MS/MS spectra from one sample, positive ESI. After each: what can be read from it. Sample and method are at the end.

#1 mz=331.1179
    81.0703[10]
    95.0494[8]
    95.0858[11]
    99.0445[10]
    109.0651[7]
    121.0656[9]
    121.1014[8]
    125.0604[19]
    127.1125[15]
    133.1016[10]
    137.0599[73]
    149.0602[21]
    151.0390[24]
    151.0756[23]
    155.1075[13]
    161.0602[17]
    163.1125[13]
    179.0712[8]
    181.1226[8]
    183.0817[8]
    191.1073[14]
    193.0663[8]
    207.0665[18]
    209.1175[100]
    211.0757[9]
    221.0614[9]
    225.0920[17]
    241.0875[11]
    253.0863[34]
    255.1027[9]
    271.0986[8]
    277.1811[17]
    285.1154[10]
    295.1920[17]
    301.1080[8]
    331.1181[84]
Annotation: The ion is C18H19O6+. Confidence 0.95. Retention 2.7 min.
Candidates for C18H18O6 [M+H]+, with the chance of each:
Ficusal, COc1cc(C2Oc3c(OC)cc(C=O)cc3C2CO)ccc1O: 0.07
COc1cc(O)cc(C2Oc3c(OC)cc(C=O)cc3C2CO)c1: 0.03
not listed: 0.90
Fragment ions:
81.0703 = C6H9+
95.0494 = C6H7O+
95.0858 = C7H11+
99.0445 = C5H7O2+
109.0651 = C7H9O+
121.0656 = C8H9O+
121.1014 = C9H13+
125.0604 = C7H9O2+
133.1016 = C10H13+
137.0599 = C8H9O2+
149.0602 = C9H9O2+
151.0390 = C8H7O3+
151.0756 = C9H11O2+
161.0602 = C10H9O2+
163.1125 = C11H15O+
179.0712 = C10H11O3+
183.0817 = C13H11O+
191.1073 = C12H15O2+
207.0665 = C11H11O4+
211.0757 = C14H11O2+
225.0920 = C15H13O2+
253.0863 = C16H13O3+
255.1027 = C16H15O3+
301.1080 = C17H17O5+
331.1181 = C18H19O6+ precursor

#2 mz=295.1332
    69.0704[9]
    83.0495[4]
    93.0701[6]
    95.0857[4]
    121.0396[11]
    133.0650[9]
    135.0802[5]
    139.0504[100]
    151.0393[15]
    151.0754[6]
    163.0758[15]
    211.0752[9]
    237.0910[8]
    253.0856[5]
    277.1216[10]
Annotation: Best ion formula, uncertain: C19H19O3+. Retention 2.9 min.

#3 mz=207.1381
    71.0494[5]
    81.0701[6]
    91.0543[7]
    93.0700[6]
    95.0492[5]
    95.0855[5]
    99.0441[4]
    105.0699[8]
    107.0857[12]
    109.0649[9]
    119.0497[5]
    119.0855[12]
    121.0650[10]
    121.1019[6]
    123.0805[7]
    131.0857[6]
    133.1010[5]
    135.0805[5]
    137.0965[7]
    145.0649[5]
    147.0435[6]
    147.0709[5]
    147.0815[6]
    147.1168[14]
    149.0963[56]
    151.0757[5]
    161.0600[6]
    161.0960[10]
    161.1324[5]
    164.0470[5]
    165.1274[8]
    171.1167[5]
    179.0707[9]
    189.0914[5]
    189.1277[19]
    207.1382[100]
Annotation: Ion C13H19O2+, likely [M+H]+ of C13H18O2; structure open. Confidence 0.79. Retention 2.9 min.
Candidates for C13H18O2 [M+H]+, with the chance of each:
4-Oxo-b-ionone, CC(=O)C=CC1=C(C)C(=O)CCC1(C)C: 0.07
CC1=CCC2(O1)C(C)=CC(=O)CC2(C)C: 0.06
3,5,5-trimethyl-4-[(E)-3-oxobut-1-enyl]cyclohex-3-en-1-one, CC(=O)C=CC1=C(C)CC(=O)CC1(C)C: 0.05
not listed: 0.82
Fragment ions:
71.0494 = C4H7O+
81.0701 = C6H9+
91.0543 = C7H7+
93.0700 = C7H9+
95.0492 = C6H7O+
95.0855 = C7H11+
99.0441 = C5H7O2+
105.0699 = C8H9+
107.0857 = C8H11+
109.0649 = C7H9O+
119.0497 = C8H7O+
119.0855 = C9H11+
121.0650 = C8H9O+
121.1019 = C9H13+
123.0805 = C8H11O+
131.0857 = C10H11+
133.1010 = C10H13+
135.0805 = C9H11O+
137.0965 = C9H13O+
145.0649 = C10H9O+
147.0815 = C10H11O+
147.1168 = C11H15+
149.0963 = C10H13O+
151.0757 = C9H11O2+
161.0960 = C11H13O+
161.1324 = C12H17+
165.1274 = C11H17O+
171.1167 = C13H15+
189.1277 = C13H17O+
207.1382 = C13H19O2+ precursor

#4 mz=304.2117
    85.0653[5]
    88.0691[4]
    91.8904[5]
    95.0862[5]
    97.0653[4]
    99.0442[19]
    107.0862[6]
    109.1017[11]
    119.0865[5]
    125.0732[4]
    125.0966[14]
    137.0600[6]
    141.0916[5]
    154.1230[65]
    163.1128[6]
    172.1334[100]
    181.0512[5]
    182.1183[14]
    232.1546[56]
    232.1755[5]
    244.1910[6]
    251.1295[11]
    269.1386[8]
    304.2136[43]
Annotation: Formula candidates: C15H30NO5+, score 0.51. The first would be C15H29NO5 as [M+H]+. Assuming C15H30NO5+: fragment formulas: 244.1910 C13H26NO3+, 232.1546 C11H22NO4+, 172.1334 C9H18NO2+, 163.1128 C11H15O+, 154.1230 C9H16NO+, 141.0916 C8H13O2+, 137.0600 C8H9O2+, 125.0966 C8H13O+, 119.0865 C9H11+, 109.1017 C8H13+, 107.0862 C8H11+, 99.0442 C5H7O2+, 97.0653 C6H9O+, 95.0862 C7H11+, 85.0653 C5H9O+. Retention 2.6 min.

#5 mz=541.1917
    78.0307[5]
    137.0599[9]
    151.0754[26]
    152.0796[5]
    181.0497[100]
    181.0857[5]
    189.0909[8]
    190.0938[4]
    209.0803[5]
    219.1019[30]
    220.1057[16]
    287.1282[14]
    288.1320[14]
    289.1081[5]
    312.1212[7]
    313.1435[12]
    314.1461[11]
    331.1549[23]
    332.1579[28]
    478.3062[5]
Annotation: Ion C25H33O13+, likely [M+H]+ of C25H32O13; structure open. Confidence 0.75. Retention 2.7 min.
Fragment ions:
137.0599 = C8H9O2+
151.0754 = C9H11O2+
181.0497 = C9H9O4+
181.0857 = C10H13O3+
189.0909 = C12H13O2+
209.0803 = C11H13O4+
219.1019 = C13H15O3+
287.1282 = C17H19O4+
289.1081 = C16H17O5+
313.1435 = C19H21O4+
331.1549 = C19H23O5+

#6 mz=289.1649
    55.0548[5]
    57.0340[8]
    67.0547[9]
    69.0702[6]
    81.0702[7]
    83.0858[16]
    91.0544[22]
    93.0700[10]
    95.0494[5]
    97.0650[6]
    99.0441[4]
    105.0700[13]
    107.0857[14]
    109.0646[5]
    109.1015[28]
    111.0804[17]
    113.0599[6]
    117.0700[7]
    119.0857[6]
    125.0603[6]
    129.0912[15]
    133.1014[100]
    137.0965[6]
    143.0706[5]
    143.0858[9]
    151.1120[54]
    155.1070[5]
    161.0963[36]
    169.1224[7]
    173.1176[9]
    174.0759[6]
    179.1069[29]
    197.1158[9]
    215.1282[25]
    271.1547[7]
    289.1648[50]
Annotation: Tentatively the lipid MG 11:2;O2 (C14H24O6, [M+H]+). Confidence 0.56. Retention 2.8 min.
Fragment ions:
55.0548 = C4H7+
57.0340 = C3H5O+
67.0547 = C5H7+
69.0702 = C5H9+
81.0702 = C6H9+
83.0858 = C6H11+
91.0544 = C7H7+
93.0700 = C7H9+
95.0494 = C6H7O+
97.0650 = C6H9O+
99.0441 = C5H7O2+
105.0700 = C8H9+
107.0857 = C8H11+
109.0646 = C7H9O+
109.1015 = C8H13+
111.0804 = C7H11O+
113.0599 = C6H9O2+
117.0700 = C9H9+
119.0857 = C9H11+
125.0603 = C7H9O2+
129.0912 = C7H13O2+
133.1014 = C10H13+
137.0965 = C9H13O+
143.0706 = C7H11O3+
143.0858 = C11H11+
151.1120 = C10H15O+
155.1070 = C9H15O2+
161.0963 = C11H13O+
169.1224 = C10H17O2+
173.1176 = C9H17O3+
179.1069 = C11H15O2+
215.1282 = C11H19O4+
271.1547 = C14H23O5+
289.1648 = C14H25O6+ precursor

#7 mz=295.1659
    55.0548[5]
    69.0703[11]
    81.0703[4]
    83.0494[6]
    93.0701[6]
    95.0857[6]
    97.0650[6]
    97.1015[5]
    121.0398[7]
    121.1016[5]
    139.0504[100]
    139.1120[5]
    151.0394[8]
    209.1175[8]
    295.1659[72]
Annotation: Best ion formula, uncertain: C15H23N2O4+. A better scan would help confirm this. Confidence 0.70. Retention 2.8 min.
Fragment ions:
55.0548 = C4H7+
69.0703 = C5H9+
81.0703 = C6H9+
83.0494 = C5H7O+
93.0701 = C7H9+
95.0857 = C7H11+
97.0650 = C6H9O+
97.1015 = C7H13+
121.0398 = C6H5N2O+
121.1016 = C9H13+
139.0504 = C6H7N2O2+
139.1120 = C9H15O+
151.0394 = C8H7O3+
209.1175 = C12H17O3+
295.1659 = C15H23N2O4+ precursor

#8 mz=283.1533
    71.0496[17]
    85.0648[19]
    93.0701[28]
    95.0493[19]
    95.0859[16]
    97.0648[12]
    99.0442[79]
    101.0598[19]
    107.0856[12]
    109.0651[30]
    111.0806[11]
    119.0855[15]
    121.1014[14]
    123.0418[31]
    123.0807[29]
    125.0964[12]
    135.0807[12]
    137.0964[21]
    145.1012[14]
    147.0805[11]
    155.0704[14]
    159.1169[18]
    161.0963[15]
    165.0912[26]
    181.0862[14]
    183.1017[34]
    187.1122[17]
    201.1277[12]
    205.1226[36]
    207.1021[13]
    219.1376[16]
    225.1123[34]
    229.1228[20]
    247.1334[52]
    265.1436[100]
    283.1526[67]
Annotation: Mass differences fit H2O to 265.1436, 2 H2O to 247.1334, 3 H2O to 229.1228, C6H10O4 to 137.0964. Low-mass fragments fit 165.0912 C10H13O2+, 159.1169 C12H15+, 155.0704 C8H11O3+, 145.1012 C11H13+, 137.0964 C9H13O+, 135.0807 C9H11O+, 125.0964 C8H13O+, 123.0807 C8H11O+, 121.1014 C9H13+, 119.0855 C9H11+, 111.0806 C7H11O+, 109.0651 C7H9O+, 107.0856 C8H11+, 101.0598 C5H9O2+, 99.0442 C5H7O2+, 97.0648 C6H9O+, 95.0859 C7H11+, 95.0493 C6H7O+, 93.0701 C7H9+, 85.0648 C5H9O+, 71.0496 C4H7O+. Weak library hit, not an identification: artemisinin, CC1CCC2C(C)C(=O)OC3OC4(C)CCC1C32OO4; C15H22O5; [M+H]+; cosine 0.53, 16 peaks. Retention 2.7 min.

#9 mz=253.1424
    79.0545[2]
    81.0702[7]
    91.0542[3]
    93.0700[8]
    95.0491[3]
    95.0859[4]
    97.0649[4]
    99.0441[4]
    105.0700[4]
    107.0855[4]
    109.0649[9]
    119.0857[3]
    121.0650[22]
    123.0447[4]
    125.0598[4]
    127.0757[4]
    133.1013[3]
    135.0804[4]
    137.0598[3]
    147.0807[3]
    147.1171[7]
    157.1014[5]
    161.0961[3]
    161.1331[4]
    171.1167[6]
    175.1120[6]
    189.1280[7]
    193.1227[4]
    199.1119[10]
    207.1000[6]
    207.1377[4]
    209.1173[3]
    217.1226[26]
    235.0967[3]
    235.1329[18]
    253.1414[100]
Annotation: Mass differences fit H2O to 235.1329, C2H6O to 207.1000, 3 H2O to 199.1119, C6H10O4 to 107.0855. Low-mass fragments fit 161.1331 C12H17+, 161.0961 C11H13O+, 147.1171 C11H15+, 135.0804 C9H11O+, 133.1013 C10H13+, 127.0757 C7H11O2+, 125.0598 C7H9O2+, 123.0447 C7H7O2+, 121.0650 C8H9O+, 119.0857 C9H11+, 109.0649 C7H9O+, 107.0855 C8H11+, 105.0700 C8H9+, 99.0441 C5H7O2+, 97.0649 C6H9O+, 95.0859 C7H11+, 95.0491 C6H7O+, 93.0700 C7H9+, 91.0542 C7H7+, 81.0702 C6H9+, 79.0545 C6H7+. Retention 2.8 min.

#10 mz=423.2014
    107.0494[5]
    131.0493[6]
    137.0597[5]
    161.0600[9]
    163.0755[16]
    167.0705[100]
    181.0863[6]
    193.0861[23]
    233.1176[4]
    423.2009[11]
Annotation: Tentatively 5,5'-Dimethoxysecoisolariciresinol, COc1cc(CC(CO)C(CO)Cc2cc(OC)c(O)c(OC)c2)cc(OC)c1O (C22H30O8, [M+H]+). Class: Dibenzylbutane lignans. Confidence 0.56. Retention 2.9 min.
Candidates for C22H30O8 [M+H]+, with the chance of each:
5,5'-Dimethoxysecoisolariciresinol, COc1cc(CC(CO)C(CO)Cc2cc(OC)c(O)c(OC)c2)cc(OC)c1O: 0.56
COc1cc(CC(O)C(O)CC(O)CCc2cc(OC)c(O)c(OC)c2)ccc1O: 0.04
not listed: 0.40
Fragment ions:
107.0494 = C7H7O+
131.0493 = C9H7O+
137.0597 = C8H9O2+
161.0600 = C10H9O2+
163.0755 = C10H11O2+
167.0705 = C9H11O3+
181.0863 = C10H13O3+
193.0861 = C11H13O3+
233.1176 = C14H17O3+
423.2009 = C22H31O8+ precursor

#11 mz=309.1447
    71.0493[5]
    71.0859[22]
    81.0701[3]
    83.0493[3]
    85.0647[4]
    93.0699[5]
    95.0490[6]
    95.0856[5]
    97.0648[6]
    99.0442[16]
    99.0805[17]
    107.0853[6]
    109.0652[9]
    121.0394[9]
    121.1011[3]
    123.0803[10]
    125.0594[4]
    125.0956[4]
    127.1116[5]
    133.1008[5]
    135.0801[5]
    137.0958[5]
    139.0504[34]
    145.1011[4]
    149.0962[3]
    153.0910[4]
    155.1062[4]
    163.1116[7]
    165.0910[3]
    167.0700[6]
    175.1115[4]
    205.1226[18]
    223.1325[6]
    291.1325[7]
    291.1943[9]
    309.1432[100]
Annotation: Ion C15H21N2O5+, likely [M+H]+ of C15H20N2O5; structure open. A better scan would help confirm this. Confidence 0.89. Retention 2.7 min.
Fragment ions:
71.0493 = C4H7O+
71.0859 = C5H11+
81.0701 = C6H9+
83.0493 = C5H7O+
85.0647 = C5H9O+
93.0699 = C7H9+
95.0490 = C6H7O+
95.0856 = C7H11+
97.0648 = C6H9O+
99.0442 = C5H7O2+
99.0805 = C6H11O+
107.0853 = C8H11+
109.0652 = C7H9O+
121.0394 = C6H5N2O+
121.1011 = C9H13+
123.0803 = C8H11O+
125.0594 = C7H9O2+
125.0956 = C8H13O+
127.1116 = C8H15O+
133.1008 = C10H13+
135.0801 = C9H11O+
137.0958 = C9H13O+
139.0504 = C6H7N2O2+
145.1011 = C11H13+
149.0962 = C10H13O+
153.0910 = C9H13O2+
155.1062 = C9H15O2+
163.1116 = C11H15O+
165.0910 = C10H13O2+
167.0700 = C9H11O3+
175.1115 = C12H15O+
205.1226 = C13H17O2+
223.1325 = C13H19O3+
309.1432 = C15H21N2O5+ precursor

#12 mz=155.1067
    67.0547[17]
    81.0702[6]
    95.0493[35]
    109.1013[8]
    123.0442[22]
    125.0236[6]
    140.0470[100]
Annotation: Ion C9H15O2+, likely [M+H]+ of C9H14O2; structure open. Some main peaks are unassigned, so the spectrum may be mixed. Retention 2.8 min.

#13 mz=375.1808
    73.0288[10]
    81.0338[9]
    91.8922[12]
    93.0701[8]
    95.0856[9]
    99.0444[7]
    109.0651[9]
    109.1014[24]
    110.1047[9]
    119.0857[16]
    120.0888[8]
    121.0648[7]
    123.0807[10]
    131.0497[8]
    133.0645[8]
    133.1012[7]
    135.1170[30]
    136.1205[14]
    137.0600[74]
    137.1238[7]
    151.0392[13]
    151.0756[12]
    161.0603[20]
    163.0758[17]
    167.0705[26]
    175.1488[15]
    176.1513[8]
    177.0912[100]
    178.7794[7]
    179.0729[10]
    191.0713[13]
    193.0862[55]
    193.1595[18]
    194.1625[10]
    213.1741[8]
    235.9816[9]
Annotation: Ion C21H27O6+, likely [M+H]+ of C21H26O6; structure open. Confidence 0.73. Retention 2.8 min.
Candidates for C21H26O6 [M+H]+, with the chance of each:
Hexahydrocurcumin, COc1cc(CCC(=O)CC(O)CCc2ccc(O)c(OC)c2)ccc1O: 0.14
C=CCc1cc(OC)c(OC(C)C(O)c2ccc(O)c(OC)c2)c(OC)c1: 0.08
not listed: 0.78
Fragment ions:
73.0288 = C3H5O2+
81.0338 = C5H5O+
93.0701 = C7H9+
95.0856 = C7H11+
99.0444 = C5H7O2+
109.0651 = C7H9O+
109.1014 = C8H13+
119.0857 = C9H11+
121.0648 = C8H9O+
123.0807 = C8H11O+
131.0497 = C9H7O+
133.0645 = C9H9O+
133.1012 = C10H13+
135.1170 = C10H15+
137.0600 = C8H9O2+
151.0392 = C8H7O3+
151.0756 = C9H11O2+
161.0603 = C10H9O2+
163.0758 = C10H11O2+
167.0705 = C9H11O3+
175.1488 = C13H19+
177.0912 = C11H13O2+
191.0713 = C11H11O3+
193.0862 = C11H13O3+
193.1595 = C13H21O+

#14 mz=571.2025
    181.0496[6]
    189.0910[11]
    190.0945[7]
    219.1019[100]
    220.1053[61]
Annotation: Best ion formula, uncertain: C26H35O14+. Confidence 0.85. Retention 2.6 min.
Fragment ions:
181.0496 = C9H9O4+
189.0910 = C12H13O2+
219.1019 = C13H15O3+

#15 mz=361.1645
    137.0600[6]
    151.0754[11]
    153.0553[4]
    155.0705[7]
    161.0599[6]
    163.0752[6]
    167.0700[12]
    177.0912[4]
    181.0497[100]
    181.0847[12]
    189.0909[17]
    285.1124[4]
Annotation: Ion C20H25O6+, likely [M+H]+ of C20H24O6; structure open. Confidence 0.73. Retention 2.8 min.
Fragment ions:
137.0600 = C8H9O2+
151.0754 = C9H11O2+
153.0553 = C8H9O3+
155.0705 = C8H11O3+
161.0599 = C10H9O2+
163.0752 = C10H11O2+
167.0700 = C9H11O3+
177.0912 = C11H13O2+
181.0497 = C9H9O4+
189.0909 = C12H13O2+
285.1124 = C17H17O4+

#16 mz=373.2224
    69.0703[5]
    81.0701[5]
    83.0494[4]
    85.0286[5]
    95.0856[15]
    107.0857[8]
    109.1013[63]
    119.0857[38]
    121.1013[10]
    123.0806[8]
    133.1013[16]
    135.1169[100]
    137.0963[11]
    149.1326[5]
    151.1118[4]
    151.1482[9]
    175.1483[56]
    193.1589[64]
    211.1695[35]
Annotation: Ion C19H33O7+, likely [M+H]+ of C19H32O7; structure open. Class: Fatty Acyls. Confidence 0.98. Retention 2.8 min.
Candidates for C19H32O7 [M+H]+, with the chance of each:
CC1=CC(=O)CC(C)(C)C1CCC(C)OC1OC(CO)C(O)C(O)C1O: 0.12
not listed: 0.88
Fragment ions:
69.0703 = C5H9+
81.0701 = C6H9+
83.0494 = C5H7O+
85.0286 = C4H5O2+
95.0856 = C7H11+
107.0857 = C8H11+
109.1013 = C8H13+
119.0857 = C9H11+
121.1013 = C9H13+
123.0806 = C8H11O+
133.1013 = C10H13+
135.1169 = C10H15+
137.0963 = C9H13O+
149.1326 = C11H17+
151.1118 = C10H15O+
151.1482 = C11H19+
175.1483 = C13H19+
193.1589 = C13H21O+
211.1695 = C13H23O2+

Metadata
Source: Homo sapiens
Instrument: Q Exactive
Study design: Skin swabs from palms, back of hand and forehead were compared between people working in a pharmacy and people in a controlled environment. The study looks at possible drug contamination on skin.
Sample: material: skin swab
Dataset: Pharm vs Control Skin study
MassIVE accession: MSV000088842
